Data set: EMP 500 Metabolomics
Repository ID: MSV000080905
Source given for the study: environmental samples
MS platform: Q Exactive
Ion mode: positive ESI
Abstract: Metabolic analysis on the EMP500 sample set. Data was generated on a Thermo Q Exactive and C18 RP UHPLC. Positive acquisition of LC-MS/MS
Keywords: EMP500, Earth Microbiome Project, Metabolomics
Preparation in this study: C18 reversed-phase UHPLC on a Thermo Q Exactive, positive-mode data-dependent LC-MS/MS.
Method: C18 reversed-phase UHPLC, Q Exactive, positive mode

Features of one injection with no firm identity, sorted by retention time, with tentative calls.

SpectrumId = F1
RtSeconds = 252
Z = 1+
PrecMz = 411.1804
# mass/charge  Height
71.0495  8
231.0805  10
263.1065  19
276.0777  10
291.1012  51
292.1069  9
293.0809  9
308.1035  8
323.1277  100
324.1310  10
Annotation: Ion C24H27O6+, likely [M+H]+ of C24H26O6; structure open. (p = 0.76).
Peaks:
  m/z 323.1277 C20H19O4+
  m/z 293.0809 C18H13O4+
  m/z 291.1012 C19H15O3+
  m/z 263.1065 C18H15O2+
  m/z 231.0805 C17H11O+
  m/z 71.0495 C4H7O+

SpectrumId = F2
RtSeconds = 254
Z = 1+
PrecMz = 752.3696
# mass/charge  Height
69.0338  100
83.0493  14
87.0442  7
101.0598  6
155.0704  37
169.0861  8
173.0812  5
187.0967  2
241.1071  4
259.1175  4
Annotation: Ion C34H58NO17+, likely [M+NH4]+ of C34H54O17; structure open. Likely class: Carboxylic acids and derivatives. (p = 0.90).
Candidates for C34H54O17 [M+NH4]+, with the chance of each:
  21% CCOC(=O)CC(C)OC(=O)CC(C)OC(=O)CC(C)OC(=O)CC(C)OC(=O)CC(C)OC(=O)CC(C)OC(=O)CC(C)OC(=O)CC(C)O (in silico)
  79% something else
Peaks:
  m/z 173.0812 C8H13O4+
  m/z 169.0861 C9H13O3+
  m/z 155.0704 C8H11O3+
  m/z 101.0598 C5H9O2+
  m/z 87.0442 C4H7O2+
  m/z 83.0493 C5H7O+
  m/z 69.0338 C4H5O+

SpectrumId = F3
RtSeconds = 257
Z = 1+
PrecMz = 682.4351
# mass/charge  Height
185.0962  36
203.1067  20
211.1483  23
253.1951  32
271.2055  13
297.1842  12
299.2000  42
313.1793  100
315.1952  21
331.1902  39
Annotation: Ion C40H60NO8+, likely [M+NH4]+ of C40H56O8; structure open. (p = 0.79).
Peaks:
  m/z 331.1902 C20H27O4+
  m/z 315.1952 C20H27O3+
  m/z 313.1793 C20H25O3+
  m/z 299.2000 C20H27O2+
  m/z 297.1842 C20H25O2+
  m/z 271.2055 C19H27O+
  m/z 253.1951 C19H25+
  m/z 211.1483 C16H19+
  m/z 203.1067 C13H15O2+
  m/z 185.0962 C13H13O+

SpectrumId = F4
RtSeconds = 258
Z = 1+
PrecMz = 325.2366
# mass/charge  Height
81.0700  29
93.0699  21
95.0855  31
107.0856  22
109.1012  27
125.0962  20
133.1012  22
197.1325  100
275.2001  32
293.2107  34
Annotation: Composition C19H33O4+; not identified further. (p = 1.00).
Peaks:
  m/z 293.2107 C18H29O3+
  m/z 275.2001 C18H27O2+
  m/z 125.0962 C8H13O+
  m/z 109.1012 C8H13+
  m/z 107.0856 C8H11+
  m/z 95.0855 C7H11+
  m/z 93.0699 C7H9+
  m/z 81.0700 C6H9+

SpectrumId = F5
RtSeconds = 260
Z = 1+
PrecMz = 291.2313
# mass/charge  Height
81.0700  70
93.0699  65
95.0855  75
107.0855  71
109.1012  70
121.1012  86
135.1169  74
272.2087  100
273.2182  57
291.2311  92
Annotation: Composition C19H31O2+; not identified further. (p = 1.00).
Peaks:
  m/z 291.2311 precursor
  m/z 109.1012 C8H13+
  m/z 107.0855 C8H11+
  m/z 95.0855 C7H11+
  m/z 93.0699 C7H9+
  m/z 81.0700 C6H9+

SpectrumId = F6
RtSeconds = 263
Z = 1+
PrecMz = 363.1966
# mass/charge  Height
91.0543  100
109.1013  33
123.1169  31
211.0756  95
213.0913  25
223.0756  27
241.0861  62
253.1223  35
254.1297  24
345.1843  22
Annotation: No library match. Candidate ion formulas, none certain: C24H27O3+ 0.83; C19H32NaO3S+ 0.12. Under C24H27O3+: fragment formulas: 345.1843 C24H25O2+, 253.1223 C17H17O2+, 241.0861 C15H13O3+, 223.0756 C15H11O2+, 213.0913 C14H13O2+, 211.0756 C14H11O2+, 109.1013 C8H13+, 91.0543 C7H7+.

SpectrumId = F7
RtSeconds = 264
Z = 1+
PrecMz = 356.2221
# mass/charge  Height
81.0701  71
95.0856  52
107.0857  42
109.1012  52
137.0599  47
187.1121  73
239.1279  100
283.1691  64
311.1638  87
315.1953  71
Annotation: Tentative composition C22H30NO3+. This spectrum alone may not be enough to confirm it. (p = 0.64).
Peaks:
  m/z 315.1953 C20H27O3+
  m/z 311.1638 C20H23O3+
  m/z 283.1691 C19H23O2+
  m/z 187.1121 C13H15O+
  m/z 137.0599 C8H9O2+
  m/z 109.1012 C8H13+
  m/z 107.0857 C8H11+
  m/z 95.0856 C7H11+
  m/z 81.0701 C6H9+

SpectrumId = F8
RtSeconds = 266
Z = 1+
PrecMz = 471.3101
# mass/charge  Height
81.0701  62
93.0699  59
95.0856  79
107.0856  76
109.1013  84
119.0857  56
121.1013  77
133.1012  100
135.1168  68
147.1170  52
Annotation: Tentative composition C29H43O5+. This ion alone may not settle the call. (p = 0.85).
Peaks:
  m/z 119.0857 C9H11+
  m/z 109.1013 C8H13+
  m/z 107.0856 C8H11+
  m/z 95.0856 C7H11+
  m/z 93.0699 C7H9+
  m/z 81.0701 C6H9+

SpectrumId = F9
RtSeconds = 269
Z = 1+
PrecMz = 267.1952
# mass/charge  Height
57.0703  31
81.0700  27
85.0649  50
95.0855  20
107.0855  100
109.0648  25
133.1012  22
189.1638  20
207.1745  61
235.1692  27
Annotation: Tentatively Juvabione, COC(=O)C1=CCC(C(C)CC(=O)CC(C)C)CC1 (C16H26O3, [M+H]+). (p = 0.60).
Candidates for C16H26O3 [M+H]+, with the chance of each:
  60% Juvabione, COC(=O)C1=CCC(C(C)CC(=O)CC(C)C)CC1
  40% something else
Peaks:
  m/z 235.1692 C15H23O2+
  m/z 207.1745 C14H23O+
  m/z 189.1638 C14H21+
  m/z 109.0648 C7H9O+
  m/z 107.0855 C8H11+
  m/z 95.0855 C7H11+
  m/z 85.0649 C5H9O+
  m/z 81.0700 C6H9+
  m/z 57.0703 C4H9+

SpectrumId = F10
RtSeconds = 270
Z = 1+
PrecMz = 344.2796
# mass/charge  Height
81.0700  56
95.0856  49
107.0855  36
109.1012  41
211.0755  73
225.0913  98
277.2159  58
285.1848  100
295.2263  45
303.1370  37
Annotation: Ion C19H38NO4+, likely [M+NH4]+ of C19H34O4; structure open. This scan alone may not settle the call. (p = 0.86).
Peaks:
  m/z 295.2263 C18H31O3+
  m/z 277.2159 C18H29O2+
  m/z 109.1012 C8H13+
  m/z 107.0855 C8H11+
  m/z 95.0856 C7H11+
  m/z 81.0700 C6H9+

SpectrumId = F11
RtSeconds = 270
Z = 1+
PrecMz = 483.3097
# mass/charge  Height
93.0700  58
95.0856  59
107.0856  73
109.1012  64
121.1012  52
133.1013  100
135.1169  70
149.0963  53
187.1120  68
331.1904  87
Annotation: Tentative composition C30H43O5+. This ion alone may not settle the call. (p = 0.88).
Peaks:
  m/z 331.1904 C20H27O4+
  m/z 187.1120 C13H15O+
  m/z 149.0963 C10H13O+
  m/z 109.1012 C8H13+
  m/z 107.0856 C8H11+
  m/z 95.0856 C7H11+
  m/z 93.0700 C7H9+

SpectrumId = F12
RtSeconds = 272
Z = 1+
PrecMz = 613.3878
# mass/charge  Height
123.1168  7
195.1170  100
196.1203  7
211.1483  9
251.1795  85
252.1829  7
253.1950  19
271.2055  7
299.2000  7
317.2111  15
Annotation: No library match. Candidate ion formulas, none certain: C32H57N2O7S+ 0.23.

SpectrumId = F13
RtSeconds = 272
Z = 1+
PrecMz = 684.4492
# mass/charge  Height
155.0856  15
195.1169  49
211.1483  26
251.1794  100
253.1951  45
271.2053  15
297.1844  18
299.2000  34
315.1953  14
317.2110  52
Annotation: Tentative composition C40H62NO8+. (p = 0.63).
Peaks:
  m/z 317.2110 C20H29O3+
  m/z 315.1953 C20H27O3+
  m/z 299.2000 C20H27O2+
  m/z 297.1844 C20H25O2+
  m/z 271.2053 C19H27O+
  m/z 253.1951 C19H25+
  m/z 251.1794 C19H23+
  m/z 211.1483 C16H19+
  m/z 195.1169 C15H15+
  m/z 155.0856 C12H11+

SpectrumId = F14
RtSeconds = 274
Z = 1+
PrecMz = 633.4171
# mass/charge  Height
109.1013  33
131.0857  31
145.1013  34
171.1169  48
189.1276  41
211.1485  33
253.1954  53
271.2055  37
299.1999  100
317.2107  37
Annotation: Tentative composition C40H57O6+. (p = 0.63).
Peaks:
  m/z 317.2107 C20H29O3+
  m/z 299.1999 C20H27O2+
  m/z 271.2055 C19H27O+
  m/z 253.1954 C19H25+
  m/z 211.1485 C16H19+
  m/z 189.1276 C13H17O+
  m/z 171.1169 C13H15+
  m/z 109.1013 C8H13+

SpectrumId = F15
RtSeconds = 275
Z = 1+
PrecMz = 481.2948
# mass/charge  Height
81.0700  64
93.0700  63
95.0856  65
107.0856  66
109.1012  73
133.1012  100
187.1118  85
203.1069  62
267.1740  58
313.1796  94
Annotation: Tentative composition C28H42NaO5+. This ion alone may not settle the call. (p = 0.62).
Peaks:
  m/z 313.1796 C20H25O3+
  m/z 267.1740 C19H23O+
  m/z 203.1069 C13H15O2+
  m/z 187.1118 C13H15O+
  m/z 109.1012 C8H13+
  m/z 107.0856 C8H11+
  m/z 95.0856 C7H11+
  m/z 93.0700 C7H9+
  m/z 81.0700 C6H9+

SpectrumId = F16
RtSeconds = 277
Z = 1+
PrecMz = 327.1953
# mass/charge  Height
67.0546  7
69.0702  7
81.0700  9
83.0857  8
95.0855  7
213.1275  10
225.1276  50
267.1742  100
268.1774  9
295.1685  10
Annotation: Ion C21H27O3+, likely [M+H]+ of C21H26O3; structure open. Likely class: Prenol lipids. (p = 0.70).
Candidates, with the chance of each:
  44% COC(=O)C1(C)CCCC2(C)C1=CC(=O)c1cc(C(C)C)ccc12 as [M+H]+
  16% COC(=O)C1(C)CCCC2(C)c3ccc(C(C)C)cc3C(=O)C(O)C12 as [M+H-H2O]+
  40% something else
Peaks:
  m/z 295.1685 C20H23O2+
  m/z 267.1742 C19H23O+
  m/z 225.1276 C16H17O+
  m/z 213.1275 C15H17O+
  m/z 95.0855 C7H11+
  m/z 83.0857 C6H11+
  m/z 81.0700 C6H9+
  m/z 69.0702 C5H9+
  m/z 67.0546 C5H7+

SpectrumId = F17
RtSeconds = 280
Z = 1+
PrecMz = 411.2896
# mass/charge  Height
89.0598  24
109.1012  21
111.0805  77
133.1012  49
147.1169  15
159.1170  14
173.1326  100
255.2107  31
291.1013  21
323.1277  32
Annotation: Ion C27H39O3+, likely [M+H]+ of C27H38O3; structure open. (p = 0.79).
Peaks:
  m/z 255.2107 C19H27+
  m/z 111.0805 C7H11O+
  m/z 109.1012 C8H13+

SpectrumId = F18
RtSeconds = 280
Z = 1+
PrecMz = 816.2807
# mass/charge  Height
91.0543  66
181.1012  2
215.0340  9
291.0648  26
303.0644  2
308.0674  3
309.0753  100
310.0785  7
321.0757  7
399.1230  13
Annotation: Tentative composition C50H42NO10+. (p = 0.67).
Candidates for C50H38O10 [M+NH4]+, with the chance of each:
  45% O=C(Cc1ccccc1)Oc1c(OC(=O)Cc2ccccc2)c(-c2ccc(O)cc2)c(OC(=O)Cc2ccccc2)c(OC(=O)Cc2ccccc2)c1-c1ccc(O)cc1
  55% something else
Peaks:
  m/z 399.1230 C25H19O5+
  m/z 321.0757 C19H13O5+
  m/z 309.0753 C18H13O5+
  m/z 291.0648 C18H11O4+
  m/z 215.0340 C12H7O4+
  m/z 91.0543 C7H7+

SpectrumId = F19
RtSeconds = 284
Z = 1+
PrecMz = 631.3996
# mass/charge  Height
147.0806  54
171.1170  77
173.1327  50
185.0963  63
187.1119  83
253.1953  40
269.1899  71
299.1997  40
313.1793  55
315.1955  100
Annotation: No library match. Candidate ion formulas, none certain: C40H55O6+ 0.66. If right, neutral C40H54O6, [M+H]+. Under C40H55O6+: main product ions: 315.1955 C20H27O3+, 313.1793 C20H25O3+, 299.1997 C20H27O2+, 269.1899 C19H25O+, 253.1953 C19H25+, 187.1119 C13H15O+, 185.0963 C13H13O+, 171.1170 C13H15+, 147.0806 C10H11O+.

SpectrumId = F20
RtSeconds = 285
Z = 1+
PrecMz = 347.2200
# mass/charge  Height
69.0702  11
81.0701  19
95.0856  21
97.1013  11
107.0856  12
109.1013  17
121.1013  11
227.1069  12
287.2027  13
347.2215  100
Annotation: Ion C19H32NaO4+, likely [M+Na]+ of C19H32O4; structure open. (p = 0.77).
Peaks:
  m/z 347.2215 precursor
  m/z 109.1013 C8H13+
  m/z 107.0856 C8H11+
  m/z 97.1013 C7H13+
  m/z 95.0856 C7H11+
  m/z 81.0701 C6H9+
  m/z 69.0702 C5H9+

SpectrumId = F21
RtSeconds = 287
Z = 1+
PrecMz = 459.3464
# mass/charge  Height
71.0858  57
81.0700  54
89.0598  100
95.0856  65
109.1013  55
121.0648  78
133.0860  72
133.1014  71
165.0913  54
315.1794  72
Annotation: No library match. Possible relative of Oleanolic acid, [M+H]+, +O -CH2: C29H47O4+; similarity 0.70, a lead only. No formula scored well. By mass alone: 109.1013 C8H13+, 95.0856 C7H11+, 89.0598 C4H9O2+, 81.0700 C6H9+, 71.0858 C5H11+.

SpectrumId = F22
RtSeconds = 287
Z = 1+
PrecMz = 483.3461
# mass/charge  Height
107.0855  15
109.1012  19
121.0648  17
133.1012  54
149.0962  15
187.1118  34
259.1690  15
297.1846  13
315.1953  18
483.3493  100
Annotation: Tentative composition C31H47O4+. This scan alone may not settle the call. (p = 0.77).
Peaks:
  m/z 483.3493 precursor
  m/z 315.1953 C20H27O3+
  m/z 297.1846 C20H25O2+
  m/z 259.1690 C17H23O2+
  m/z 187.1118 C13H15O+
  m/z 149.0962 C10H13O+
  m/z 121.0648 C8H9O+
  m/z 109.1012 C8H13+
  m/z 107.0855 C8H11+

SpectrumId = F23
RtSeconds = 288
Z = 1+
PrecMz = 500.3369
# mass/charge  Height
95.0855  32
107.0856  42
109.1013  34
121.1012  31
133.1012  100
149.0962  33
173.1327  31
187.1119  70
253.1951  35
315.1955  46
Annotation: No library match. Candidate ion formulas, none certain: C30H46NO5+ 0.86. Under C30H46NO5+: fragments: 315.1955 C20H27O3+, 253.1951 C19H25+, 187.1119 C13H15O+, 149.0962 C10H13O+, 109.1013 C8H13+, 107.0856 C8H11+, 95.0855 C7H11+.

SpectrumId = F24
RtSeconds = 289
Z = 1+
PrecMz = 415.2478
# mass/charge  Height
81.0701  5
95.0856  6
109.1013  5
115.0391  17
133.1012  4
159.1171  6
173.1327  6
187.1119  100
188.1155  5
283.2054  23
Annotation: Tentative composition C25H35O5+. This ion alone may not settle the call. (p = 0.52).
Peaks:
  m/z 283.2054 C20H27O+
  m/z 187.1119 C13H15O+
  m/z 115.0391 C5H7O3+
  m/z 109.1013 C8H13+
  m/z 95.0856 C7H11+
  m/z 81.0701 C6H9+

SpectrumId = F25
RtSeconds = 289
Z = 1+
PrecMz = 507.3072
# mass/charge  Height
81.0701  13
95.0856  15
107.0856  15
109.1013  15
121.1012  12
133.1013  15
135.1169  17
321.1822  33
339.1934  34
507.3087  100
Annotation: Tentative composition C30H44NaO5+. This ion alone may not settle the call. (p = 0.89).
Peaks:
  m/z 507.3087 precursor
  m/z 339.1934 C20H28NaO3+
  m/z 321.1822 C20H26NaO2+
  m/z 109.1013 C8H13+
  m/z 107.0856 C8H11+
  m/z 95.0856 C7H11+
  m/z 81.0701 C6H9+

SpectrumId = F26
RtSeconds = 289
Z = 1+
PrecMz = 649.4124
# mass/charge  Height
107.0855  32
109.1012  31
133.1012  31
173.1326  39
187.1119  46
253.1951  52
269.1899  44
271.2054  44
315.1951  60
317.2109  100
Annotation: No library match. Candidate ion formulas, none certain: C33H61O12+ 0.13; C40H57O7+ 0.11. By mass alone: 109.1012 C8H13+, 107.0855 C8H11+.

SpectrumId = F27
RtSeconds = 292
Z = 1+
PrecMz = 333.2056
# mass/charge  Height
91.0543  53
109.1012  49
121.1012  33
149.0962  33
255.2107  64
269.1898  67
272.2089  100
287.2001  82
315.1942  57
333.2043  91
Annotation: Composition C20H29O4+; not identified further. (p = 1.00).
Peaks:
  m/z 333.2043 precursor
  m/z 315.1942 C20H27O3+
  m/z 287.2001 C19H27O2+
  m/z 269.1898 C19H25O+
  m/z 255.2107 C19H27+
  m/z 149.0962 C10H13O+
  m/z 109.1012 C8H13+
  m/z 91.0543 C7H7+

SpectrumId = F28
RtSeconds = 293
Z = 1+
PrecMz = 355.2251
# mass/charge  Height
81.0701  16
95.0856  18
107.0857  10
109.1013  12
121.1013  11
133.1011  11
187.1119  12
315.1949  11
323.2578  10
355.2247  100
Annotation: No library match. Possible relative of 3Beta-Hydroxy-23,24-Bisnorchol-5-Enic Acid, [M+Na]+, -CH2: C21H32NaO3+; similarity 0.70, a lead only. Candidate ion formulas, none certain: C23H31O3+ 0.29. By mass alone: 109.1013 C8H13+, 107.0857 C8H11+, 95.0856 C7H11+, 81.0701 C6H9+.

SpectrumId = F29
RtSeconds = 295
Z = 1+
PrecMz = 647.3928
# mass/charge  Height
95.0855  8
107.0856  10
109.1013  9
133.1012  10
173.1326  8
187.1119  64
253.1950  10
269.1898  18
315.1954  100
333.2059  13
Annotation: Tentative composition C40H55O7+. This ion alone may not settle the call. (p = 0.61).
Peaks:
  m/z 333.2059 C20H29O4+
  m/z 315.1954 C20H27O3+
  m/z 269.1898 C19H25O+
  m/z 253.1950 C19H25+
  m/z 187.1119 C13H15O+
  m/z 109.1013 C8H13+
  m/z 107.0856 C8H11+
  m/z 95.0855 C7H11+

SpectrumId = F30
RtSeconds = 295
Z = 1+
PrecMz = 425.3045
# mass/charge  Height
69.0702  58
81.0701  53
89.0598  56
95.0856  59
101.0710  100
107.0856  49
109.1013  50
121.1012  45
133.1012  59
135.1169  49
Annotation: Composition C28H41O3+; not identified further. This scan alone may not settle the call. (p = 0.94).
Peaks:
  m/z 109.1013 C8H13+
  m/z 107.0856 C8H11+
  m/z 95.0856 C7H11+
  m/z 81.0701 C6H9+
  m/z 69.0702 C5H9+

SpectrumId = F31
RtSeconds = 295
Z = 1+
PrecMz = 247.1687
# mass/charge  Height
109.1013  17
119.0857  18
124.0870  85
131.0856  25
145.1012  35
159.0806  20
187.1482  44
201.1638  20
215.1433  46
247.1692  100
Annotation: Composition C16H23O2+; not identified further. (p = 1.00).
Peaks:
  m/z 247.1692 precursor
  m/z 215.1433 C15H19O+
  m/z 201.1638 C15H21+
  m/z 187.1482 C14H19+
  m/z 159.0806 C11H11O+
  m/z 119.0857 C9H11+
  m/z 109.1013 C8H13+

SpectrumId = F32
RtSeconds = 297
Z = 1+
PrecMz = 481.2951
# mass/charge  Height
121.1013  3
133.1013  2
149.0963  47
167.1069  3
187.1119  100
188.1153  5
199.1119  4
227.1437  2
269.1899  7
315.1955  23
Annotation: Tentative composition C30H41O5+. This ion alone may not settle the call. (p = 0.67).
Peaks:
  m/z 315.1955 C20H27O3+
  m/z 269.1899 C19H25O+
  m/z 187.1119 C13H15O+
  m/z 149.0963 C10H13O+

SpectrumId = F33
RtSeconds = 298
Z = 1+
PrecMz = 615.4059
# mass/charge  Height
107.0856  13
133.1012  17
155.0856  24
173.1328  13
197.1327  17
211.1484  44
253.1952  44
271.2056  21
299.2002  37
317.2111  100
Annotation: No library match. Candidate ion formulas, none certain: C40H55O5+ 0.29. By mass alone: 155.0856 C12H11+, 107.0856 C8H11+.

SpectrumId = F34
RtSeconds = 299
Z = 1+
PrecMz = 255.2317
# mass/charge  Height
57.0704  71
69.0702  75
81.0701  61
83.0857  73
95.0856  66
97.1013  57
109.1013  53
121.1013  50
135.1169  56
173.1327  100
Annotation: Composition C16H31O2+; not identified further. Likely class: Fatty Acyls. (p = 1.00).
Peaks:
  m/z 109.1013 C8H13+
  m/z 97.1013 C7H13+
  m/z 95.0856 C7H11+
  m/z 83.0857 C6H11+
  m/z 81.0701 C6H9+
  m/z 69.0702 C5H9+
  m/z 57.0704 C4H9+
